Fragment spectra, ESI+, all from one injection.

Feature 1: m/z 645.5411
93.0700 2 C7H9+
95.0854 8 C7H11+
97.1012 5 C7H13+
106.0371 1
106.9272 1
107.0855 1 C8H11+
109.1011 10 C8H13+
111.1169 3 C8H15+
121.1008 4 C9H13+
123.1165 4 C9H15+
125.1335 1 C9H17+
135.1168 4 C10H15+
137.1318 2 C10H17+
149.1322 2 C11H17+
151.1479 2 C11H19+
155.1704 1
163.1484 2 C12H19+
209.1718 1
264.2683 7
265.2717 4
266.2868 1
267.2873 1
282.2785 3
283.2852 1
285.2775 1 C18H37O2+
292.3000 4
339.2888 22
341.3044 13 C21H41O3+
361.2689 3 C21H38NaO3+
404.3916 1
459.5411 1
597.4254 1
626.6224 2
645.5424 100 C39H74NaO5+ precursor
What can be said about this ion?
Tentative composition C39H74NaO5+. RT = 64.1 min

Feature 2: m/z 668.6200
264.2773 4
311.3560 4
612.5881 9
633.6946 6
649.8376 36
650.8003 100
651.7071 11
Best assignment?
Tentative composition C41H82NO5+. A better scan would help confirm this. Much of the strong signal is not assigned to this ion. RT = 64.1 min

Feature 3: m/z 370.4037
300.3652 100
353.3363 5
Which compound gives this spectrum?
Tentative composition C24H52NO+. RT = 64.2 min

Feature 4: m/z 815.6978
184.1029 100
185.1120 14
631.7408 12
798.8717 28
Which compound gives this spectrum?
Tentative composition C47H96N2O6P+. A better scan would help confirm this. RT = 64.4 min

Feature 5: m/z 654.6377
252.2685 4 C17H34N+
264.2685 38 C18H34N+
265.2523 13 C18H33O+
282.2791 61 C18H36NO+
300.2896 62 C18H38NO2+
318.3002 26 C18H40NO3+
354.3727 17 C23H48NO+
618.6178 20 C41H80NO2+ (loss of 2 H2O)
636.6288 100 C41H82NO3+ (loss of H2O)
Best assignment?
Likely the lipid Cer 41:0;O3 (C41H83NO4, [M+H]+). RT = 64.1 min

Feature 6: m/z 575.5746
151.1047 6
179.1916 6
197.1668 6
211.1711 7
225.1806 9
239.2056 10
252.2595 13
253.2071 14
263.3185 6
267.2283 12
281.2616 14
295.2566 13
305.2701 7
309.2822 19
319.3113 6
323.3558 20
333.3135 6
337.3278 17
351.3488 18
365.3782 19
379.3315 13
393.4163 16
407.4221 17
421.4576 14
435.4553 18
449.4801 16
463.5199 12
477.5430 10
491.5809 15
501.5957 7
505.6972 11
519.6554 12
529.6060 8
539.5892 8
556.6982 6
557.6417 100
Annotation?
Composition C39H75O2+; not identified further. This ion alone may not settle the call. Much of the strong signal is not assigned to this ion. RT = 64.5 min

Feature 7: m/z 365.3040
91.0544 2 C7H7+
93.0700 4 C7H9+
95.0856 19 C7H11+
97.0650 2 C6H9O+
97.1012 8 C7H13+
105.0700 2 C8H9+
107.0856 5 C8H11+
109.1012 13 C8H13+
111.0802 1 C7H11O+
111.1169 3 C8H15+
119.0857 2 C9H11+
121.1012 8 C9H13+
123.1168 7 C9H15+
125.0960 1 C8H13O+
133.1011 4 C10H13+
135.1168 6 C10H15+
137.0959 1 C9H13O+
137.1324 3 C10H17+
139.1117 1 C9H15O+
147.1168 4 C11H15+
149.1324 3 C11H17+
151.1109 1 C10H15O+
151.1480 2 C11H19+
161.1323 4 C12H17+
163.1484 1 C12H19+
165.1638 1 C12H21+
175.1481 3 C13H19+ (loss of C10H22O3)
177.1640 2 C13H21+ (loss of C10H20O3)
189.1639 2 C14H21+ (loss of C9H20O3)
191.1793 2 C14H23+ (loss of C9H18O3)
221.1893 1 C15H25O+ (loss of C8H16O2)
266.2831 1
267.2886 1
273.2572 4 C20H33+ (loss of C3H8O3)
291.2681 11 C20H35O+ (loss of C3H6O2)
365.3047 100 C23H41O3+ precursor
Which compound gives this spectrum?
A weak lead: MG 20:2, C23H42O4, [M+H-H2O]+. RT = 64.4 min

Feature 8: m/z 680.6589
252.2680 6 C17H34N+
264.2683 36 C18H34N+
265.2521 13 C18H33O+
282.2788 58 C18H36NO+
300.2893 56 C18H38NO2+
318.2999 24 C18H40NO3+
363.3614 6 C25H47O+
644.6328 19 C43H82NO2+ (loss of 2 H2O)
662.6432 100 C43H84NO3+ (loss of H2O)
What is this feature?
A weak lead: Cer 43:1;O3, C43H85NO4, [M+H]+. RT = 64.3 min

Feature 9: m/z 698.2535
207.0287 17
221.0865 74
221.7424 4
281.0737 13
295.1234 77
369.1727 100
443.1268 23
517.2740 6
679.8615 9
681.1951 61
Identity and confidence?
Reads as siloxane background ion. A better scan would help confirm this. RT = 64.1 min

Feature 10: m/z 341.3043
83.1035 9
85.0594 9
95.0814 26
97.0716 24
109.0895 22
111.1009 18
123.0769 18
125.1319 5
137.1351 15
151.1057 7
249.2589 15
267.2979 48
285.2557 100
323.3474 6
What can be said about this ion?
Composition C21H41O3+; not identified further. RT = 64.5 min

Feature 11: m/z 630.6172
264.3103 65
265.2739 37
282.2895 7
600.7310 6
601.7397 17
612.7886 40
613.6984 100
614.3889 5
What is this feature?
Composition C42H80NO2+; not identified further. A better scan would help confirm this. Much of the strong signal is not assigned to this ion. RT = 64.2 min

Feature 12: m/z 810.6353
388.2938 5
390.3680 29
392.3502 100 C25H46NO2+
419.4461 45
421.4412 10 C29H57O+
446.4060 5
474.4947 4
751.7003 9
792.7557 28
What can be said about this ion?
A weak lead: PE 42:2, C47H90NO8P, [M+H-H2O]+. RT = 64.4 min

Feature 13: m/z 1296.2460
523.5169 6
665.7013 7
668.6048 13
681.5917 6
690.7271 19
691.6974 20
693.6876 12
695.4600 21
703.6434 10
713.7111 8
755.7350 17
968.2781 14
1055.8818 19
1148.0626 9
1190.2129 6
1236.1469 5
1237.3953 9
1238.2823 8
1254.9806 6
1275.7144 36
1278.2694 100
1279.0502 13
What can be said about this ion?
Tentative composition C84H163N2O6+. This ion alone may not settle the call. Much of the strong signal is not assigned to this ion. RT = 64.3 min

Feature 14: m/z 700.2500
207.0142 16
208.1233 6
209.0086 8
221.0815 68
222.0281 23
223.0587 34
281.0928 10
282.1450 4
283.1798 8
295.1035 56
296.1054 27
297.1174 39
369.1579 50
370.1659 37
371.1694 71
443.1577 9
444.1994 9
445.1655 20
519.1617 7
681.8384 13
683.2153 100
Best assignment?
Reads as siloxane background ion. A better scan would help confirm this. RT = 64.2 min

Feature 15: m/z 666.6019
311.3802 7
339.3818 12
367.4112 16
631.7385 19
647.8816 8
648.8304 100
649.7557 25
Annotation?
Composition C41H80NO5+; not identified further. A better scan would help confirm this. Much of the strong signal is not assigned to this ion. RT = 64.1 min

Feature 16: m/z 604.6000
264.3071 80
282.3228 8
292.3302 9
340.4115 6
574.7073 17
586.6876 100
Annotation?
Composition C40H78NO2+; not identified further. A better scan would help confirm this. Much of the strong signal is not assigned to this ion. RT = 64.2 min

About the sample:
Organism: Homo sapiens
Instrument: LTQ Orbitrap Velos
This injection: treatment: icMERS-CoV infection; method: lipidomics LC-MS/MS positive mode, HSS T3 column, LTQ Orbitrap Velos; time: 0 h; material: primary human airway epithelial cells
Study: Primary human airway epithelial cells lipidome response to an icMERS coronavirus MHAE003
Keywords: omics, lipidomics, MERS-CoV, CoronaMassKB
